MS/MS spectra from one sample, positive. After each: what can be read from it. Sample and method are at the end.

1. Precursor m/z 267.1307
**major (>40%)** 134.096 [C9H12N+] 191.069 131.049 [C9H7O+]
**moderate (10-40%)** 163.075 [C10H11O2+] 161.107 [C10H13N2+] 162.091 [C10H12NO+] 148.051 [C9H8O2+•] 103.054 [C8H7+] 197.128 [C10H17N2O2+] 132.055
**minor (<10%)** 135.099 160.053 192.075 130.051 84.081 [C5H10N+] 145.101 [C11H13+] 120.081 [C8H10N+] 120.057 197.079 121.066 149.057 147.042 151.074 105.046
-> Ion formula probably C11H20N2NaO4+. This spectrum alone may not be enough to confirm it. Estimated probability 0.64. RT = 3.2 min

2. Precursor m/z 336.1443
**major (>40%)** 85.028 [C4H5O2+] 125.023 [C6H5O3+] 175.038 [C10H7O3+]
**moderate (10-40%)** 193.050 [C10H9O4+] 277.069 [C14H13O6+] 336.147 [precursor] 144.102 [C7H14NO2+] 191.073 [C14H9N+•] 147.079 [C10H11O+] 93.073
**minor (<10%)** 209.046 169.100 162.101 133.102 [C10H13+] 120.081 [C8H10N+] 179.110 135.114 161.093 117.069 [C9H9+] 81.033 [C5H5O+] 95.087 151.114 121.082 177.089 86.032 189.087 126.026 97.103
-> Likely formula C17H21NO6 ([M+H]+, ion C17H22NO6+). Estimated probability 0.77. RT = 3.2 min.
Ranked candidates for C17H21NO6 [M+H]+: C[N+](C)(C)CC(CC(=O)[O-])OC(=O)c1ccc(Cc2ccco2)o1 (in silico) 17% | C[N+](C)(C)CC(CC(=O)[O-])OC(=O)C=CC=CC(=O)c1ccco1 (in silico) 3% | none of these 80%

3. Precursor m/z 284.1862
**major (>40%)** 85.028 [C4H5O2+] 130.065 [C9H8N+]
**moderate (10-40%)** 95.086 [C7H11+] 180.081 144.103 [C7H14NO2+] 123.078 239.182 145.102 [C11H13+] 225.109 81.070 [C6H9+]
**minor (<10%)** 93.071 121.102 [C9H13+] 197.081 [C10H13O4+] 107.085 [C8H11+] 131.085 [C10H11+] 129.069 [C10H9+] 91.054 [C7H7+] 81.032 [C5H5O+] 197.135 183.115 105.070 [C8H9+] 209.080 121.065 [C8H9O+] 119.088 143.084 191.108 178.085 157.099
-> Ion formula C15H26NO4+; adduct and structure open. Class: Fatty Acyls. This scan alone may not settle the call. Estimated probability 0.97. RT = 3.1 min

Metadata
Species: Homo sapiens
Instrument: maXis
Run details: material: urine; treatment: storage in freezer for 1 month
Data set: Urine Storage Study 5.16.22
Tags: Human, Urine, Metabolomics, Storage Study
